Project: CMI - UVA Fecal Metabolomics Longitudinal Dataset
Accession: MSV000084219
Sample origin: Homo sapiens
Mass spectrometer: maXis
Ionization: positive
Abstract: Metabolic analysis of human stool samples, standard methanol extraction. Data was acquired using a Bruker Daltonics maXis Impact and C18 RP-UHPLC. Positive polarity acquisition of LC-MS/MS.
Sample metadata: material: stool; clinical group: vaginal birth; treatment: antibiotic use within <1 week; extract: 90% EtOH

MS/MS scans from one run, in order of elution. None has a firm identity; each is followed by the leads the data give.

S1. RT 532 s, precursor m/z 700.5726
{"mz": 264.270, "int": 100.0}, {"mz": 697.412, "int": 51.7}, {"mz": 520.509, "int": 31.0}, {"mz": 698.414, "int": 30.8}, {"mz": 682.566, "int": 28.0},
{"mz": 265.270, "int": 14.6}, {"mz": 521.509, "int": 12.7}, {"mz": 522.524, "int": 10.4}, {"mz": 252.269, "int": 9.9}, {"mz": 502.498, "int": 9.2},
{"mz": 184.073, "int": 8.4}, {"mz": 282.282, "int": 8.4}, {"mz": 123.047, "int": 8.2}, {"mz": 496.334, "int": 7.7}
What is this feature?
The ion is C40H78NO8+. This scan alone may not settle the call.

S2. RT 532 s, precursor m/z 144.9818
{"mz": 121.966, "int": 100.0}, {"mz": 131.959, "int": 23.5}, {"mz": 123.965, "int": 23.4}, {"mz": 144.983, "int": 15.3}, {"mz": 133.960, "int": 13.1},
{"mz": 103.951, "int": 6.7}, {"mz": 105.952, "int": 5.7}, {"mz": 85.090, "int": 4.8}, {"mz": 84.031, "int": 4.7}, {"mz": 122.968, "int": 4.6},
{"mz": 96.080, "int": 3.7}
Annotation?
Likely inorganic or metal-containing ion.

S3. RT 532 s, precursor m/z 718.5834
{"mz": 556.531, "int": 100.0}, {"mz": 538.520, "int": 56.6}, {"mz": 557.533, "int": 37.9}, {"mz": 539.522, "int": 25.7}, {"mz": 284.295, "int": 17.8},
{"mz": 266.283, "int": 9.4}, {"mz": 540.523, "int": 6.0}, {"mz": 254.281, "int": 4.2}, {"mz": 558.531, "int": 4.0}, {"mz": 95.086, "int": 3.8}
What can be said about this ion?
The ion is C40H80NO9+.

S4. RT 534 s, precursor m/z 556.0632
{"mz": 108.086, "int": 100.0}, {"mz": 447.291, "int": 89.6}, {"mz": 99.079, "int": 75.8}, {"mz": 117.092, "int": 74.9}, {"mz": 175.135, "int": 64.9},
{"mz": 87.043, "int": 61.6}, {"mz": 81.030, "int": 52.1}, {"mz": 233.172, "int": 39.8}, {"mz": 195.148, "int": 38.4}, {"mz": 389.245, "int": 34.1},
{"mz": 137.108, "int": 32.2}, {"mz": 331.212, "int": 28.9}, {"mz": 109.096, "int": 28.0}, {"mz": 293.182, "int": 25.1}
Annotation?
Tentative composition C22H18Cl2F6N3O3+. This scan alone may not settle the call. Much of the strong signal is not assigned to this ion.

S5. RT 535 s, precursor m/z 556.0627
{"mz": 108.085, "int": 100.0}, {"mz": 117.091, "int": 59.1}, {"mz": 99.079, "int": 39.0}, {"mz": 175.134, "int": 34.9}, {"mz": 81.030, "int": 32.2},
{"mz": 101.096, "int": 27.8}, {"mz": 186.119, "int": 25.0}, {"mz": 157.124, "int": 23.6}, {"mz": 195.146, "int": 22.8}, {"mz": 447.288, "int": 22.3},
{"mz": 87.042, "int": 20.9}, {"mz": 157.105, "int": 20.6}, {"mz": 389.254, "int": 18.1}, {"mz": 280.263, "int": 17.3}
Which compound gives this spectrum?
Tentative composition C22H18Cl2F6N3O3+. This scan alone may not settle the call. Much of the strong signal is not assigned to this ion.

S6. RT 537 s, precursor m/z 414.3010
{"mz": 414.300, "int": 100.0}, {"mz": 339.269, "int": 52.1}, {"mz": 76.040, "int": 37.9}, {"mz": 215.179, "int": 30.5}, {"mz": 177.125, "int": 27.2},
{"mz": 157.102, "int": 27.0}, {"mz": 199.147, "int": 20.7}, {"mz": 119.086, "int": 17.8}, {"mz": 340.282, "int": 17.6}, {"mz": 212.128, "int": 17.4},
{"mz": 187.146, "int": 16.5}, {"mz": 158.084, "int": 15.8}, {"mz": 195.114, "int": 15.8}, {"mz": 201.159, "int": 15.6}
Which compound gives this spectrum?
Tentative composition C26H40NO3+.

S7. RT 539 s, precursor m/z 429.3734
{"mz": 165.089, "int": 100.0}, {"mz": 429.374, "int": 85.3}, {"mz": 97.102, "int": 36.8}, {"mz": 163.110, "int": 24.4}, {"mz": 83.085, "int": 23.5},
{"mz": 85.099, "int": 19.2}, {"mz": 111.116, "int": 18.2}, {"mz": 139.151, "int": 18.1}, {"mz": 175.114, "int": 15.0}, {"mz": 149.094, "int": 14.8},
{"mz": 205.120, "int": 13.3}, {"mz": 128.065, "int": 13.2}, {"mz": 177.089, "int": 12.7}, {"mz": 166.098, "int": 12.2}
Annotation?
Tentative composition C29H49O2+.

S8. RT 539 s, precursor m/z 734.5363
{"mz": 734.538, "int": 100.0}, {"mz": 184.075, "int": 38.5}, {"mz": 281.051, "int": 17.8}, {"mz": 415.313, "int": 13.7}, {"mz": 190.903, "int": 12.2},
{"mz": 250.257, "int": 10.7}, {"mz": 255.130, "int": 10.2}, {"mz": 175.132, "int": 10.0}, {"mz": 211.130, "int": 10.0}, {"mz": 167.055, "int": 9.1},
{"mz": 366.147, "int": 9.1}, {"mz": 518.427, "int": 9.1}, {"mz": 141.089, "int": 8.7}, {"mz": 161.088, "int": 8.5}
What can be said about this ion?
No confident match or formula.

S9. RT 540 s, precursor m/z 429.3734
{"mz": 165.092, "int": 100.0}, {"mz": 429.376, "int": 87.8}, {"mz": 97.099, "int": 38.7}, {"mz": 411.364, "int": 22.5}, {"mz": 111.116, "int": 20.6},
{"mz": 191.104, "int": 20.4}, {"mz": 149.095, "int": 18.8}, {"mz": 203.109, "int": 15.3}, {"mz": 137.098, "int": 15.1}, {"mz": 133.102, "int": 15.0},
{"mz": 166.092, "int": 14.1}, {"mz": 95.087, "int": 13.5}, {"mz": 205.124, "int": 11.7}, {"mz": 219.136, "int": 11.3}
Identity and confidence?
Not annotated.

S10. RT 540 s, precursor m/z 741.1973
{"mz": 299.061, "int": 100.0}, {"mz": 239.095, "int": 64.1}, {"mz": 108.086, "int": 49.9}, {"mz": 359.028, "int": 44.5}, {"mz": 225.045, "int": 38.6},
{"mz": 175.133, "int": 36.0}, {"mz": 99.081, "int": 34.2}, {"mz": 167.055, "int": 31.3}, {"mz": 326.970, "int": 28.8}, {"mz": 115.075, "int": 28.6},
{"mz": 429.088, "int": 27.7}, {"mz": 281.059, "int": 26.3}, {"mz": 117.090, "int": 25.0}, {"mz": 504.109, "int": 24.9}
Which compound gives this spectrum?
Likely siloxane background ion. This scan alone may not settle the call.

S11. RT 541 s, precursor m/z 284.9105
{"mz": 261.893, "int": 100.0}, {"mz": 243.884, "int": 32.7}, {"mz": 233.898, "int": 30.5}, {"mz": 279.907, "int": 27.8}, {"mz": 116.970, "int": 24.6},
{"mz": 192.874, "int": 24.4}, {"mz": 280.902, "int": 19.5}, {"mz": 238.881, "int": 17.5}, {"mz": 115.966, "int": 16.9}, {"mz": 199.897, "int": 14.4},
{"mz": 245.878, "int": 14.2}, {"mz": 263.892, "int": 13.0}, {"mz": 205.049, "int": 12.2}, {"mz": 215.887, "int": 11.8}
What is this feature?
Likely inorganic or metal-containing ion.

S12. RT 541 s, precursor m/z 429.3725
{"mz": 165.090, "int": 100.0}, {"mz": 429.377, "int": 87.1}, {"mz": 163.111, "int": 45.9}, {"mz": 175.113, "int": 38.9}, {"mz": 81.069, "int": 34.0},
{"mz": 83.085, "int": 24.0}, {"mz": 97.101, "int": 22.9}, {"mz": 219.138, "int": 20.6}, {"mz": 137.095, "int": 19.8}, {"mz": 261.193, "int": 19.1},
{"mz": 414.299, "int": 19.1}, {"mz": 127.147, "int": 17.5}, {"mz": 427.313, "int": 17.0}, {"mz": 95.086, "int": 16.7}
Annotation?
Low-mass fragments fit 163.111 C11H15O+, 97.101 C7H13+, 83.085 C6H11+.

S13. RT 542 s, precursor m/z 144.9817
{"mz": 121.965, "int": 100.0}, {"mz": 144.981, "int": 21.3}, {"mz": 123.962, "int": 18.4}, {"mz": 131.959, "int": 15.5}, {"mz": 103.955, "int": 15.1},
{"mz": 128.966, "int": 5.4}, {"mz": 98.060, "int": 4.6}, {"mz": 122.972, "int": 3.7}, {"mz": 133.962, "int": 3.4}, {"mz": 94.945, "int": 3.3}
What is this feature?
Likely inorganic or metal-containing ion.

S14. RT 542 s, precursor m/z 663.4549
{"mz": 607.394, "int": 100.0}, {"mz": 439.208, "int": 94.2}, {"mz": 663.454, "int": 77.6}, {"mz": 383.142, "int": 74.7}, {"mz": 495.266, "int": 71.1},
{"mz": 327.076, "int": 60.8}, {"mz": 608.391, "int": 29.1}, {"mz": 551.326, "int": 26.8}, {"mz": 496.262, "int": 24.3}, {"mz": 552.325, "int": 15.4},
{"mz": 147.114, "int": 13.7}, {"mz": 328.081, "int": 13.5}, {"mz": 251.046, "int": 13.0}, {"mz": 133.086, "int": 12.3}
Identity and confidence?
The ion is C42H64O4P+. This scan alone may not settle the call.

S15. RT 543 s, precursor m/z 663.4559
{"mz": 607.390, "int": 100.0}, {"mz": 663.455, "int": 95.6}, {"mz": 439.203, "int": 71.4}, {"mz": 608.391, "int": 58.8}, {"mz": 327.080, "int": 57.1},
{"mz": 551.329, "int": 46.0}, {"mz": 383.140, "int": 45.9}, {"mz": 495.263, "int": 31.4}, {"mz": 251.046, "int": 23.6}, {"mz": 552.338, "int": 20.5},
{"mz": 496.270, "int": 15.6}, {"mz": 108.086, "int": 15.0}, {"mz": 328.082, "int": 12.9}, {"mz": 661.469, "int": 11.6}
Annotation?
[M+H]+ of C42H63O4P, probably Tris(2,4-di-tert-butylphenyl)phosphate, CC(C)(C)c1ccc(OP(=O)(Oc2ccc(C(C)(C)C)cc2C(C)(C)C)Oc2ccc(C(C)(C)C)cc2C(C)(C)C)c(C(C)(C)C)c1. Likely class: Organic phosphoric acids and derivatives.
Annotated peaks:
- 663.455 C42H64O4P+ precursor
- 607.390 C38H56O4P+
- 551.329 C34H48O4P+
- 439.203 C26H32O4P+
- 383.140 C22H24O4P+
- 251.046 C12H12O4P+
Chance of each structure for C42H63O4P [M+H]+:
- Tris(2,4-di-tert-butylphenyl)phosphate, CC(C)(C)c1ccc(OP(=O)(Oc2ccc(C(C)(C)C)cc2C(C)(C)C)Oc2ccc(C(C)(C)C)cc2C(C)(C)C)c(C(C)(C)C)c1, p=0.76
- not listed, p=0.24

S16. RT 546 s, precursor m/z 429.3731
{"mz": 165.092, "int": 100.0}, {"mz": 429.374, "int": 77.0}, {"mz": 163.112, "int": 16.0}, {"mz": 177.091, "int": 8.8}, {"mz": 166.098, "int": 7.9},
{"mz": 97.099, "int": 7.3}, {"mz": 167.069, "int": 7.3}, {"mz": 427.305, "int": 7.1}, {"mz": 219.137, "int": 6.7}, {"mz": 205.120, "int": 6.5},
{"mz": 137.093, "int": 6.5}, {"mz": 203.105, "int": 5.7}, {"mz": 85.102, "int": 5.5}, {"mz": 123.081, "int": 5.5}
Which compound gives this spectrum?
Tentative composition C29H49O2+.

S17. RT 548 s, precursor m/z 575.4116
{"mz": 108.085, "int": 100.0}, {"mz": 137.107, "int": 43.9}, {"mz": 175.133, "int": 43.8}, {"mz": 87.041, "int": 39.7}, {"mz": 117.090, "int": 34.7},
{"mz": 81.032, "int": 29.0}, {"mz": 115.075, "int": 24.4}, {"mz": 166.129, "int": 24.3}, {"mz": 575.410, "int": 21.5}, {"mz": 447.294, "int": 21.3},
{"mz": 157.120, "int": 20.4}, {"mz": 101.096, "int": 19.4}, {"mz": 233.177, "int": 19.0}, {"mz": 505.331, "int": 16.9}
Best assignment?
Low-mass fragments fit 137.107 C8H13N2+, 115.075 C6H11O2+, 101.096 C6H13O+.

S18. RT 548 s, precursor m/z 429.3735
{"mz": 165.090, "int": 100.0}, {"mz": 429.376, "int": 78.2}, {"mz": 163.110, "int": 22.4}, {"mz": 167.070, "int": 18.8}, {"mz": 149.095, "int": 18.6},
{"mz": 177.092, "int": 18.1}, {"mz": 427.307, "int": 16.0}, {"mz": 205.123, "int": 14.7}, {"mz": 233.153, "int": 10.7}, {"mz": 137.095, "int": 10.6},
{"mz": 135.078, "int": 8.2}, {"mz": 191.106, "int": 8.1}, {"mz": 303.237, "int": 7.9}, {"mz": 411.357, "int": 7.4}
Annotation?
Low-mass fragments fit 167.070 C9H11O3+.

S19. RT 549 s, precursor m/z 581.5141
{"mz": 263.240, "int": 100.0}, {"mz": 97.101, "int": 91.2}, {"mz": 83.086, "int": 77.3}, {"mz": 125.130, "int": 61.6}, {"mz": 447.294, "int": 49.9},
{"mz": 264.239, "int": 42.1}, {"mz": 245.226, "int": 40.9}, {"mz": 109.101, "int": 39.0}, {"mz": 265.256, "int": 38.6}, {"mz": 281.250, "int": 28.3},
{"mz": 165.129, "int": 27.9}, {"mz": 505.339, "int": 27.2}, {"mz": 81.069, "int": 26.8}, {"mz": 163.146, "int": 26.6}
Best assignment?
Tentative composition C36H69O5+. Much of the strong signal is not assigned to this ion.

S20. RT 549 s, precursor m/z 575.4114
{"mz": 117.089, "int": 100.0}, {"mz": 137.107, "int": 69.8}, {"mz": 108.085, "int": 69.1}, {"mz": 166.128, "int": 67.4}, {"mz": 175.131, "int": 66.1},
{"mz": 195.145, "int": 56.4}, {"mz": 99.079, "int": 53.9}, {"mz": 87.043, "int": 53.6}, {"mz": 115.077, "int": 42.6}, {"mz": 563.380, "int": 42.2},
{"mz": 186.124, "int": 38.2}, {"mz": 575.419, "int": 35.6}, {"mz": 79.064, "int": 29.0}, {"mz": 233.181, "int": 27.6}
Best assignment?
Unknown.

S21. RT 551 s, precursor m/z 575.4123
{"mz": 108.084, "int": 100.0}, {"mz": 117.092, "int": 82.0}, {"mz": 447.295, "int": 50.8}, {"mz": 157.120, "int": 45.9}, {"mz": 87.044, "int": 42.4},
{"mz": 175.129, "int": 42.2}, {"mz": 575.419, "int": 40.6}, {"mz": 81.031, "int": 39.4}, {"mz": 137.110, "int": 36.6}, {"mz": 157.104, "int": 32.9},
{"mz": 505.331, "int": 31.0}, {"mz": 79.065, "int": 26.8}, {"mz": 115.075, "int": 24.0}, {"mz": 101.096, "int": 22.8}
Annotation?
Low-mass fragments fit 115.075 C6H11O2+, 101.096 C6H13O+, 87.044 C4H7O2+.

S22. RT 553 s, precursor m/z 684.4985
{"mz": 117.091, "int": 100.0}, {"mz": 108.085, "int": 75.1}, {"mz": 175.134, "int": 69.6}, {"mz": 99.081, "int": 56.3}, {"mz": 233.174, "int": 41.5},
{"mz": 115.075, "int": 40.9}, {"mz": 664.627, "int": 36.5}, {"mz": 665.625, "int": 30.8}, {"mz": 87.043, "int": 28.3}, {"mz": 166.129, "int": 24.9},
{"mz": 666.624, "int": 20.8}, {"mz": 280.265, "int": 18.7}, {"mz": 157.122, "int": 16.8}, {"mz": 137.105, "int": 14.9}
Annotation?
Low-mass fragments fit 157.122 C9H17O2+, 117.091 C6H13O2+, 115.075 C6H11O2+, 99.081 C6H11O+.

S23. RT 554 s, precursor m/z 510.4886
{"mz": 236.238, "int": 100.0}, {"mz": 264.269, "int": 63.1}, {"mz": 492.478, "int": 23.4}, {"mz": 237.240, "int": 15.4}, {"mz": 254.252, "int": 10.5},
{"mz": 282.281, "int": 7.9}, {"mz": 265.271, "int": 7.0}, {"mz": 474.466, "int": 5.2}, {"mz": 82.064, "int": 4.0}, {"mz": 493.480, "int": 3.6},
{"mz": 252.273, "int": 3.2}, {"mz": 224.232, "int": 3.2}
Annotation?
The ion is C32H64NO3+.

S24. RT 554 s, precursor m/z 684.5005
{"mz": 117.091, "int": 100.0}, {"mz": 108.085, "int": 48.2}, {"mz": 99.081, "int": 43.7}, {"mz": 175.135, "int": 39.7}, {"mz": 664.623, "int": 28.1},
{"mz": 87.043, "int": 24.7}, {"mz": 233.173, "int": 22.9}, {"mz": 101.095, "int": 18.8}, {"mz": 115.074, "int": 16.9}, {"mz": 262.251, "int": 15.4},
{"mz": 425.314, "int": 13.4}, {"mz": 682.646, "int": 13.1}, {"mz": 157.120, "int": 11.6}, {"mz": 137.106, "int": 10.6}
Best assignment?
Low-mass fragments fit 117.091 C6H13O2+.

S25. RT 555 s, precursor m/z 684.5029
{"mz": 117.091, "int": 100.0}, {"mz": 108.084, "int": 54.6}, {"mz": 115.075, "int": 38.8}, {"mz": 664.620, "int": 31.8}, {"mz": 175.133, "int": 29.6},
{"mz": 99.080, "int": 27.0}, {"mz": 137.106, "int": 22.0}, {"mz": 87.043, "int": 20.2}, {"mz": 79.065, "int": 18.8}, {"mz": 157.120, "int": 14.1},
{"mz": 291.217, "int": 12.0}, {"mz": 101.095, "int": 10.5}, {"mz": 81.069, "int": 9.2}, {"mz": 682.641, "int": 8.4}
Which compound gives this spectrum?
Low-mass fragments fit 117.091 C6H13O2+, 115.075 C6H11O2+, 99.080 C6H11O+.

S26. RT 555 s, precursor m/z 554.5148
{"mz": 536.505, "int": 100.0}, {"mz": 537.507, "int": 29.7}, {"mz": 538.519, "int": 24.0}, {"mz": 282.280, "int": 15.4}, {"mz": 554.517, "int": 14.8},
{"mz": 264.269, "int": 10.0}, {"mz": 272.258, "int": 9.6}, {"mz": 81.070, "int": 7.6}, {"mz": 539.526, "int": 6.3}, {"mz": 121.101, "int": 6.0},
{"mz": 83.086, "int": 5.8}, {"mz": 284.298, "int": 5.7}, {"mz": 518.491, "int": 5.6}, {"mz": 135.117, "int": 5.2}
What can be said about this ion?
The ion is C34H68NO4+.

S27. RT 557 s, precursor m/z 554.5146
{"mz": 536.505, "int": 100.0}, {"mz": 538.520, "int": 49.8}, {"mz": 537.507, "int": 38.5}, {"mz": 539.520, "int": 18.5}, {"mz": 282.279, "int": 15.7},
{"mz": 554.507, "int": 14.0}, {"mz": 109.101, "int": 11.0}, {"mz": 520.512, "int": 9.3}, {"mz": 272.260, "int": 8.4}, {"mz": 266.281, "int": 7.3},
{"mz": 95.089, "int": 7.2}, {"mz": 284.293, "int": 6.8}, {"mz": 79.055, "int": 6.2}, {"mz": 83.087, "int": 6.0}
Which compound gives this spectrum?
The ion is C34H68NO4+. This scan alone may not settle the call.

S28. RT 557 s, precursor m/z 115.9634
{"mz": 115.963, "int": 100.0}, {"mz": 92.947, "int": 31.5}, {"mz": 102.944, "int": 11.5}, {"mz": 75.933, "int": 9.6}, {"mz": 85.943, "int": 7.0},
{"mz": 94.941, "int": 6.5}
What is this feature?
Likely inorganic or metal-containing ion.

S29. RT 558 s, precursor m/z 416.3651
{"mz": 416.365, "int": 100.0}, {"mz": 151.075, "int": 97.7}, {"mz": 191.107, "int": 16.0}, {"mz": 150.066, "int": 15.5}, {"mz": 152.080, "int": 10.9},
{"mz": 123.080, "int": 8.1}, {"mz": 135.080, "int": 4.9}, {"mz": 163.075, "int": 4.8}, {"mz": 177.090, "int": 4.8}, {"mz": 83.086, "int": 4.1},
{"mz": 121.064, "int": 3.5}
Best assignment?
Low-mass fragments fit 151.075 C9H11O2+, 135.080 C9H11O+, 123.080 C8H11O+. Ranked ion formulas (unconfirmed): C24H51NO2P+ 0.18.
